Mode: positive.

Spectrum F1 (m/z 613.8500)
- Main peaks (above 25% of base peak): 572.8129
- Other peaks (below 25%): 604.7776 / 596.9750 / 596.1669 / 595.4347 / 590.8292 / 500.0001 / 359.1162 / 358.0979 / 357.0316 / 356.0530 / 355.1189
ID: Reads as inorganic or metal-containing ion. This scan alone may not settle the call. Retention 5.5 min.

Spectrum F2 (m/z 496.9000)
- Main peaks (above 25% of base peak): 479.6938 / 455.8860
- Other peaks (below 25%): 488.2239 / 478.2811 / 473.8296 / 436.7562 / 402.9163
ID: Reads as inorganic or metal-containing ion. Retention 5.5 min.

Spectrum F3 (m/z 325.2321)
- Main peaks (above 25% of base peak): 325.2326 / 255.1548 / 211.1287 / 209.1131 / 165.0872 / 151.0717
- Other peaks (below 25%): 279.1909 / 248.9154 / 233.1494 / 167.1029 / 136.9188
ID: Ranked ion formulas (unconfirmed): C17H34NaO4+, score 0.26. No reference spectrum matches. Retention 5.5 min.

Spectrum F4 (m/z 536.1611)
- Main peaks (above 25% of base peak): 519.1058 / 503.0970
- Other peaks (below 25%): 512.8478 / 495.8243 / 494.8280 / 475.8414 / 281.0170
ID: Reads as siloxane background ion. This scan alone may not settle the call. Retention 5.6 min.

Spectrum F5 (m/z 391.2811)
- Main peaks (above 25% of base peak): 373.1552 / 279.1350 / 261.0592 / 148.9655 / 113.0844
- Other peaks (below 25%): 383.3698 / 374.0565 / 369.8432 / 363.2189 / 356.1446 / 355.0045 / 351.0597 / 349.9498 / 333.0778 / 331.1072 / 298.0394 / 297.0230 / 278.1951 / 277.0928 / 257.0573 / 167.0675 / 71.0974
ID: Ion formula probably C24H39O4+. This scan alone may not settle the call. Much of the strong signal is not assigned to this ion. Retention 5.6 min.

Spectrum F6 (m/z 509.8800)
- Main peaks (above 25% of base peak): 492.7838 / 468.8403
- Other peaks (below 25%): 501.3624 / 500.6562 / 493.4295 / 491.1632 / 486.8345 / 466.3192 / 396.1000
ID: Reads as inorganic or metal-containing ion. This scan alone may not settle the call. Retention 5.7 min.

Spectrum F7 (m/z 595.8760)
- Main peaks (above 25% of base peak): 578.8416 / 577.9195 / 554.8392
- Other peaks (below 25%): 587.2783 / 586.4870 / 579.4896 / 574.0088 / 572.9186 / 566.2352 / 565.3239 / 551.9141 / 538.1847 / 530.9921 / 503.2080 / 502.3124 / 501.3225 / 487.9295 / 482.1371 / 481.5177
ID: Reads as inorganic or metal-containing ion. This scan alone may not settle the call. Retention 5.8 min.

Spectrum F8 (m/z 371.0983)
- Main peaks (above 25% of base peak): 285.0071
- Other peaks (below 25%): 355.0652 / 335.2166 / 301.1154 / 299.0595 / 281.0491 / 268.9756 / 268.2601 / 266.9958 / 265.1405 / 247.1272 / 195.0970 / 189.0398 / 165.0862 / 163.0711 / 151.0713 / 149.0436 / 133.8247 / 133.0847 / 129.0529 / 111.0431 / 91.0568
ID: Reads as siloxane background ion. This scan alone may not settle the call. Retention 5.8 min.

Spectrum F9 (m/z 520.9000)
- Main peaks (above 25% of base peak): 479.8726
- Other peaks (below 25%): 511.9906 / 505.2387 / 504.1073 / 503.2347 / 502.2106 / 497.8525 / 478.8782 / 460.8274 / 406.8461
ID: Reads as inorganic or metal-containing ion. This scan alone may not settle the call. Retention 5.8 min.

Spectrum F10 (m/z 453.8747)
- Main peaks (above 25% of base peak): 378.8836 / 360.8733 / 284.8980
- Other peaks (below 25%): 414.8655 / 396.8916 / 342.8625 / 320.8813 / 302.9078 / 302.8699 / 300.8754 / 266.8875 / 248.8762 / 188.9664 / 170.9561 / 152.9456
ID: Reads as inorganic or metal-containing ion. Retention 5.8 min.

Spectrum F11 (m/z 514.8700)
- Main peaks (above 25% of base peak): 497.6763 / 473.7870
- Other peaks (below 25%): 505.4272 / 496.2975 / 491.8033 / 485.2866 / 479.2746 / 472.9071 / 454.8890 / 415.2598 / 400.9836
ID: Reads as inorganic or metal-containing ion. This scan alone may not settle the call. Retention 5.9 min.

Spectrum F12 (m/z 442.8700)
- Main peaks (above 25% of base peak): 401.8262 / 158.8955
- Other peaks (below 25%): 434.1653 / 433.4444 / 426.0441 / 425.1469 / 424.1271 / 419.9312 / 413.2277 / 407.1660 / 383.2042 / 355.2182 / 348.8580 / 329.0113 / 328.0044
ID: Reads as inorganic or metal-containing ion. This scan alone may not settle the call. Retention 5.9 min.

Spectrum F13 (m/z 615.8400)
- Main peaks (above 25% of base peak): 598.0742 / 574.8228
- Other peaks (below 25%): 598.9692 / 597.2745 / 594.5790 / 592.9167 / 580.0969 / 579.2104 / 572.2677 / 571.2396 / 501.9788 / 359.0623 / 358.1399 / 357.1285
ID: Reads as inorganic or metal-containing ion. This scan alone may not settle the call. Retention 6.0 min.

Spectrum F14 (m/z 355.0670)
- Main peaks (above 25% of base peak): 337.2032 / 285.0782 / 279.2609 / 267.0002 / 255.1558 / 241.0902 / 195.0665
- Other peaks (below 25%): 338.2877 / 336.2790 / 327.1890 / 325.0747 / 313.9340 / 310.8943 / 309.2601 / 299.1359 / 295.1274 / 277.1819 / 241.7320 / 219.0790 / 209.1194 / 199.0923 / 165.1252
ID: Reads as siloxane background ion. This scan alone may not settle the call. Retention 6.1 min.

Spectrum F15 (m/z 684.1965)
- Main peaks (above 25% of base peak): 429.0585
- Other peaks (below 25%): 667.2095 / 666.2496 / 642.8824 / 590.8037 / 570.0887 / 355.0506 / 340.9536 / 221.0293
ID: Reads as siloxane background ion. This scan alone may not settle the call. Retention 6.4 min.

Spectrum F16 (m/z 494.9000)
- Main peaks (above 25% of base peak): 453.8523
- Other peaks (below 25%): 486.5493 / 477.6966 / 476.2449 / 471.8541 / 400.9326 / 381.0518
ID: Reads as inorganic or metal-containing ion. This scan alone may not settle the call. Retention 6.4 min.

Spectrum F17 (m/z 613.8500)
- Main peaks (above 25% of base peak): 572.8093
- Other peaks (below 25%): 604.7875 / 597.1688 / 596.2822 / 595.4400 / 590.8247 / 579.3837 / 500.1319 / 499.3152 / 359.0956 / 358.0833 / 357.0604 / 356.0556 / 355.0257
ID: Reads as inorganic or metal-containing ion. This scan alone may not settle the call. Retention 6.5 min.

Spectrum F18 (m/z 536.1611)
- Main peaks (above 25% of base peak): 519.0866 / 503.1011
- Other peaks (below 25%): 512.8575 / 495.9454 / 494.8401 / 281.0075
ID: Reads as siloxane background ion. This scan alone may not settle the call. Retention 6.6 min.

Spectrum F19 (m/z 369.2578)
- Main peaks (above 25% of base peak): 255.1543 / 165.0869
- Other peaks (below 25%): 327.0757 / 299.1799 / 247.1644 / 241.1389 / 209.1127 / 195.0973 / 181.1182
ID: Ranked ion formulas (unconfirmed): C19H38NaO5+, score 0.21. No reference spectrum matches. Retention 6.6 min.

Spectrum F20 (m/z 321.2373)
- Main peaks (above 25% of base peak): 321.2372 [C18H34NaO3+ precursor] / 251.1595 [C13H24NaO3+ (loss of C5H10)]
- Other peaks (below 25%): 302.2669 / 233.1491 / 227.0684 / 221.1492 [C12H22NaO2+ (loss of C6H12O)] / 151.0713 [C7H12NaO2+ (loss of C11H22O)] / 121.0274
ID: Ion formula probably C18H34NaO3+. This scan alone may not settle the call. Retention 6.8 min.

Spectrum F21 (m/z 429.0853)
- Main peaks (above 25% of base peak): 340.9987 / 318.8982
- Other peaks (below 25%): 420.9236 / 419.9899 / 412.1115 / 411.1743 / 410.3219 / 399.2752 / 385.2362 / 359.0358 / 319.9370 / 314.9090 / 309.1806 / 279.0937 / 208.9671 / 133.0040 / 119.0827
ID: Reads as siloxane background ion. This scan alone may not settle the call. Retention 6.9 min.

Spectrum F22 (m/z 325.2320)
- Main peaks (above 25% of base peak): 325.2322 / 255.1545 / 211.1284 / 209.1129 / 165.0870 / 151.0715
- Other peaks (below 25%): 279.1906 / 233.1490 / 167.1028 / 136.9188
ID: Ranked ion formulas (unconfirmed): C17H34NaO4+, score 0.25. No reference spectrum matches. Retention 7.0 min.

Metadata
Organism or sample type: Homo sapiens
MS platform: LTQ Orbitrap Velos
Preparation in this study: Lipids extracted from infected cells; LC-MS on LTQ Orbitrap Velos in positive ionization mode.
Material: cells
Method: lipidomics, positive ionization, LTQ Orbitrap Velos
Time: 72 h post-infection
Treatment: icSARS-CoV delta ORF6 mutant infection
Dose: MOI 5
Strain: 2B4
Project: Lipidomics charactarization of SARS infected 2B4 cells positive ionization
